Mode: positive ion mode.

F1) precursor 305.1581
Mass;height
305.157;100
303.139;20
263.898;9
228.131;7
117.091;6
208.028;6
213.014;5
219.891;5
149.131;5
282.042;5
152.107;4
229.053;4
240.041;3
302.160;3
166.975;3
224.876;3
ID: By mass alone: 117.091 C6H13O2+. Observed at 109 s.

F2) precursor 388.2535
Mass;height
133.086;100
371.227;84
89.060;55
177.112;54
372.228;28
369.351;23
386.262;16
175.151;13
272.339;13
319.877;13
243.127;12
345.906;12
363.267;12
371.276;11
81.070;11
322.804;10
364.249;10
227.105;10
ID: [M+NH4]+ of C16H34O9, probably Octaethylene glycol, OCCOCCOCCOCCOCCOCCOCCOCCO. (p = 0.83). Observed at 123 s.
Assigned peaks: 371.227: C16H35O9+ (loss of NH3); 177.112: C8H17O4+ from *CCOCCOCCOCCO; 133.086: C6H13O3+ from *CCOCCOCCO; 89.060: C4H9O2+ from *CCOCCO; 81.070: C6H9+
Chance of each structure for C16H34O9 [M+NH4]+: Octaethylene glycol, OCCOCCOCCOCCOCCOCCOCCOCCO (0.83); other (0.17)

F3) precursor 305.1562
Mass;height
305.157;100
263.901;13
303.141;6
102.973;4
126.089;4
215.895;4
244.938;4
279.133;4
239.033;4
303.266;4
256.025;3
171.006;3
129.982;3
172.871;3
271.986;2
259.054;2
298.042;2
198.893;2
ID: Ion formula probably C12H26NaO7+. This ion alone may not settle the call. Observed at 113 s.

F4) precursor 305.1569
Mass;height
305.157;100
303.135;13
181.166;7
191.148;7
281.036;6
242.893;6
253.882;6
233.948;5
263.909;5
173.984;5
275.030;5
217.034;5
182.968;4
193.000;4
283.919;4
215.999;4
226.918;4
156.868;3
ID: Ion formula C12H26NaO7+; adduct and structure open. This ion alone may not settle the call. Observed at 111 s.

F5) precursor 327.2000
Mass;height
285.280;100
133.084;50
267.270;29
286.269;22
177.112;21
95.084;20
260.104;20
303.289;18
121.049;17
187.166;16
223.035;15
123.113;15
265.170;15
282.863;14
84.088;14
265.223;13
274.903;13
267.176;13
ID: Ion formula probably C14H31O8+. Some main peaks are unassigned, so the spectrum may be mixed. Observed at 122 s.

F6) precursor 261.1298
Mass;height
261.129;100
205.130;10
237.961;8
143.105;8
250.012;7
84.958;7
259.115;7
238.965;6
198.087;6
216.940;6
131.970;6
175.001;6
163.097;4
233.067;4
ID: Ion formula probably C10H22NaO6+. This ion alone may not settle the call. Observed at 108 s.

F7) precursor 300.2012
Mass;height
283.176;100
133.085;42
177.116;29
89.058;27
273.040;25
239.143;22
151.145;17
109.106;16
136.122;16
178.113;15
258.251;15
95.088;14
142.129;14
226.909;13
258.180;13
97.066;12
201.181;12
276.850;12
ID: Ion formula probably C12H30NO7+. This scan alone may not settle the call. Some main peaks are unassigned, so the spectrum may be mixed. Observed at 122 s.

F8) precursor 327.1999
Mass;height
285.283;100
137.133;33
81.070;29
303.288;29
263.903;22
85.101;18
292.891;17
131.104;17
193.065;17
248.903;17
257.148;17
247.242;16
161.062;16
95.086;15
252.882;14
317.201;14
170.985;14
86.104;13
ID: Ion formula probably C14H31O8+. This scan alone may not settle the call. Some main peaks are unassigned, so the spectrum may be mixed. Observed at 121 s.

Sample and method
Organism or sample type: Homo sapiens
Mass spectrometer: maXis
Material: feces (swab extract)
Extract: 90% ethanol-water
Study: AMG Veg 500 09222016
Tags: fecal, American Gut, plant eaters
